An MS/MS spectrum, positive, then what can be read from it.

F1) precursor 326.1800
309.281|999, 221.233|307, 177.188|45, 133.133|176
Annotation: The ion is C13H28NO8+. This scan alone may not settle the call. Some main peaks are unassigned, so the spectrum may be mixed. It comes off at 246 s.

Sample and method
Source: Homo sapiens
Mass spectrometer: LTQ Orbitrap Velos
Sample metadata: material: primary human airway epithelial cells; method: lipidomics LC-MS/MS positive mode, HSS T3 column, LTQ Orbitrap Velos; time: 0 h; treatment: icMERS-CoV infection
Study: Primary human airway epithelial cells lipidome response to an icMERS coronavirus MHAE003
